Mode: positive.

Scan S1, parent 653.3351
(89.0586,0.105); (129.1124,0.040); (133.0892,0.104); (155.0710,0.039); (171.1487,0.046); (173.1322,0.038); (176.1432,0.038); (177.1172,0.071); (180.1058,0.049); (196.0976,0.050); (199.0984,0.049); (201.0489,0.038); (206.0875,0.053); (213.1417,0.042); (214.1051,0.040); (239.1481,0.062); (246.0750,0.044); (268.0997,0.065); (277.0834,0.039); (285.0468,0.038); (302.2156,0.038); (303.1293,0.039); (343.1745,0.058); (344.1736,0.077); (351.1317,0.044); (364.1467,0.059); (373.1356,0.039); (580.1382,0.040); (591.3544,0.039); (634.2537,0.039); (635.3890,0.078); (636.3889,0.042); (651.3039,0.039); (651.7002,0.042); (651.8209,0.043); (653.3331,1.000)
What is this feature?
Ion formula probably C28H54NaO15+. This ion alone may not settle the call. Retention time: 2.6 min.

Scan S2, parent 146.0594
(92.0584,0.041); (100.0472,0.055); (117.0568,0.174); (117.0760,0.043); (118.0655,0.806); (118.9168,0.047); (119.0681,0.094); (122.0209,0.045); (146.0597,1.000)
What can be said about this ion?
The ion is C9H8NO+. A better scan would help confirm this. Confidence 0.96. Retention time: 2.6 min.
Peaks:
- 146.0597: C9H8NO+ precursor
- 118.0655: C8H8N+ (CO lost)
- 117.0568: C8H7N+•

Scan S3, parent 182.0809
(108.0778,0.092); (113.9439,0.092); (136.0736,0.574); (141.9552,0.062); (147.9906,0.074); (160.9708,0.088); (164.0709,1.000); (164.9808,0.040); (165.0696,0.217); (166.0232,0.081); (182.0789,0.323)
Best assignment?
C9H12NO3+; most likely C9H11NO3 as [M+H]+. No structure assigned. A better scan would help confirm this. Confidence 0.84. Retention time: 2.6 min.
Peaks:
- 182.0789: C9H12NO3+ precursor
- 164.0709: C9H10NO2+ (H2O lost)

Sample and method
Organism or sample type: Homo sapiens
MS platform: maXis
This injection: material: feces; clinical group: liver cirrhosis; method: reverse phase C18, ESI positive, maXis II; extract: methanol-water (1:1)
Dataset: twin study
Keywords: fecal, NAFLD, twins
